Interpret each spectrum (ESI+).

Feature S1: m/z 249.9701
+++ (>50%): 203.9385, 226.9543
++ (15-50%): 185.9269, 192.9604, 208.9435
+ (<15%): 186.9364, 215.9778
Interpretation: Likely inorganic or metal-containing ion. (p = 0.80). RT = 3.4 min

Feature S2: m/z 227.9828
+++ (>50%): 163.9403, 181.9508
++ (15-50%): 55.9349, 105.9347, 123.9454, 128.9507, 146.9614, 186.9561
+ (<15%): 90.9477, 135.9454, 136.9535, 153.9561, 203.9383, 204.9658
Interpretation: Likely inorganic or metal-containing ion. (p = 0.80). RT = 3.3 min

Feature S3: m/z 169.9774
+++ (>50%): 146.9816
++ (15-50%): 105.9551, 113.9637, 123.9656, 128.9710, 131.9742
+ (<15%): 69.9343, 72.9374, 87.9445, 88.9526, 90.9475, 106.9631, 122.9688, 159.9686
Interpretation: Likely inorganic or metal-containing ion. (p = 0.80). RT = 3.4 min

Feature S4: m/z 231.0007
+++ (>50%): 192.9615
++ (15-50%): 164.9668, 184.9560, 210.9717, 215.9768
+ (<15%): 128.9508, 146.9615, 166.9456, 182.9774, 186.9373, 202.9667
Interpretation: Likely inorganic or metal-containing ion. (p = 0.80). RT = 3.4 min

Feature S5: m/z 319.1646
+++ (>50%): 85.0286 [C4H5O2+ acylcarnitine marker], 130.0651 [C9H8N+ indolylmethyl (quinolinium)], 319.1653 [C17H23N2O4+ (precursor)]
++ (15-50%): 176.0707 [C10H10NO2+ (piece *OC(=O)Cc1c[nH]c2ccccc12)]
+ (<15%): 60.0813 [C3H10N+ protonated trimethylamine], 72.8887, 147.0285, 185.1979, 255.8772, 260.0921 [C14H14NO4+], 304.0260
Interpretation: Likely C[N+](C)(C)CC(CC(=O)[O-])OC(=O)Cc1c[nH]c2ccccc12 (C17H22N2O4, [M+H]+). (p = 0.71). RT = 3.3 min.
Candidates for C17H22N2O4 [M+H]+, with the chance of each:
- 0.71 C[N+](C)(C)CC(CC(=O)[O-])OC(=O)Cc1c[nH]c2ccccc12
- 0.29 other

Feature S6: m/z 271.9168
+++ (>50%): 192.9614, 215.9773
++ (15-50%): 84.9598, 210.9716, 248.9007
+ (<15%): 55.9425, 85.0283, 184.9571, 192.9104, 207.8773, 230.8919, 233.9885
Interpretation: Likely inorganic or metal-containing ion. (p = 0.80). RT = 3.4 min

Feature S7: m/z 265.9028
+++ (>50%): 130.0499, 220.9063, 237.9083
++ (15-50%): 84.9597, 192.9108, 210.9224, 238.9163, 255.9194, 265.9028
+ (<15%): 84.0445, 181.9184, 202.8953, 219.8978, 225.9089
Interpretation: Likely inorganic or metal-containing ion. (p = 0.80). RT = 3.3 min

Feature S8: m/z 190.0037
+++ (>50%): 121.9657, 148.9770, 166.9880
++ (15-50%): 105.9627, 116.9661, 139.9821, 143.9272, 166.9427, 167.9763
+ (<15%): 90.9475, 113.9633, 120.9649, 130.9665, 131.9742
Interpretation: Likely inorganic or metal-containing ion. (p = 0.80). RT = 3.4 min

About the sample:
Species: Homo sapiens
MS platform: Q Exactive
Study design: NIST SRM-1950 human plasma reference material was extracted with 80% ethanol and run on five different C18 UHPLC columns with a Q-Exactive. The design compares column chemistry and particle size across a serial dilution series.
Sample: extract: 80% ethanol; method: Luna 1.6 um C18 PS; dose: dilution factor 5; material: serum (NIST SRM 1950)
Dataset: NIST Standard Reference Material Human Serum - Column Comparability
